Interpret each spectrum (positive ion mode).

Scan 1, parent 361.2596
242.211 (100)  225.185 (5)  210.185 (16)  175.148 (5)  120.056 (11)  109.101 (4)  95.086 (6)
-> Candidate ion formulas, none certain: C20H33N4O2+, score 0.77. Assuming C20H33N4O2+: fragments: 242.211 C14H28NO2+, 210.185 C13H24NO+, 120.056 C6H6N3+, 95.086 C7H11+. It comes off at 574 s.

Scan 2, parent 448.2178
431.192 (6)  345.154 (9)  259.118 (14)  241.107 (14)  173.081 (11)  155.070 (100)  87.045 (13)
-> Assigned ions: 259.118 C12H19O6+, 241.107 C12H17O5+, 155.070 C8H11O3+. Tentatively CC1CC(=O)OC(C)CC(=O)OC(C)CC(=O)OC(C)CC(=O)OC(C)CC(=O)O1 (C20H30O10, [M+NH4]+). (p = 0.66). It comes off at 570 s.
Structure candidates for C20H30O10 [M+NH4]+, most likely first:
- 66% CC1CC(=O)OC(C)CC(=O)OC(C)CC(=O)OC(C)CC(=O)OC(C)CC(=O)O1
- 3% CCC1OC(=O)C(CC)OC(=O)C(CC)OC(=O)C(CC)OC(=O)C(CC)OC1=O
- 31% not listed

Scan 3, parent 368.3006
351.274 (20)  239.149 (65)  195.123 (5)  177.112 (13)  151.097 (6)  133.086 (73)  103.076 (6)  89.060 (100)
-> Precursor loses NH3 to 351.274. Main product ions: 133.086 C6H13O3+, 89.060 C4H9O2+. Likely 3,6,9,12,15-Pentaoxatricosan-1-ol, CCCCCCCCOCCOCCOCCOCCOCCO (C18H38O6, [M+NH4]+). Likely class: Organooxygen compounds. (p = 0.71). It comes off at 553 s.
Structure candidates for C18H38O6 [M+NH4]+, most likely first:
- 71% 3,6,9,12,15-Pentaoxatricosan-1-ol, CCCCCCCCOCCOCCOCCOCCOCCO
- 29% not listed

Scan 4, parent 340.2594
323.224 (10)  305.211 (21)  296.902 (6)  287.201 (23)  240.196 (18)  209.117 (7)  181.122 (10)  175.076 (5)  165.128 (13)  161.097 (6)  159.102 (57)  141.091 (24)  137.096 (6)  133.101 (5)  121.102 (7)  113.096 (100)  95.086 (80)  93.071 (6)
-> Candidate ion formulas, none certain: C18H34N3O3+, score 0.51. The first would be C18H33N3O3 as [M+H]+. Assuming C18H34N3O3+: assigned ions: 113.096 C7H13O+, 95.086 C7H11+. It comes off at 561 s.

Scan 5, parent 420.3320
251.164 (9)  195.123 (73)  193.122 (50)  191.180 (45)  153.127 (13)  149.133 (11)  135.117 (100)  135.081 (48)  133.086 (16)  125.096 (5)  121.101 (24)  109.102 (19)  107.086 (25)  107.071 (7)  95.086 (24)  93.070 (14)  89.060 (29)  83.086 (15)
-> Main product ions: 195.123 C8H19O5+, 193.122 C12H17O2+, 135.117 C10H15+, 135.081 C9H11O+. Ion C22H46NO6+, likely [M+NH4]+ of C22H42O6; structure open. (p = 0.89). It comes off at 565 s.

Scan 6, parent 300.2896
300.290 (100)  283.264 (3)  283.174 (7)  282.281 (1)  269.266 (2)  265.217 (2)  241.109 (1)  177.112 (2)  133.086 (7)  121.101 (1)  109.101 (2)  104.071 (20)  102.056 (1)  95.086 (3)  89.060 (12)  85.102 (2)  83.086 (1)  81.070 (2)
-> Precursor loses NH3 to 283.264. Fragment formulas: 283.264 C18H35O2+, 104.071 C4H10NO2+, 95.086 C7H11+. Ion C18H38NO2+, likely [M+H]+ of C18H37NO2; structure open. (p = 0.75). It comes off at 576 s.

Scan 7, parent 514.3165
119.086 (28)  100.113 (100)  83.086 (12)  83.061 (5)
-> Fragments: 119.086 C9H11+, 100.113 C6H14N+, 83.086 C6H11+. Best ion formula, uncertain: C30H44NO6+. (p = 0.81). It comes off at 569 s.

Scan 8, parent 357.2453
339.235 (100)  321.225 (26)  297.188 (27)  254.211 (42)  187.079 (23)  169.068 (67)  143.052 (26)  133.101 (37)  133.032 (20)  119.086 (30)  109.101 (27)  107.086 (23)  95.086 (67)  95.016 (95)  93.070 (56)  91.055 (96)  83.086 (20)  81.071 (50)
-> Precursor loses 2 H2O to 321.225. Fragments with one fitting formula: 133.101 C10H13+, 95.086 C7H11+, 93.070 C7H9+, 91.055 C7H7+, 81.071 C6H9+. Often a marker: 91.055 (benzyl or tropylium); isomers are possible. It comes off at 556 s.

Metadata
Acquired on: Q Exactive
Sample metadata: run type: blank; method: basic mobile phase
Title: 2D-DOM I
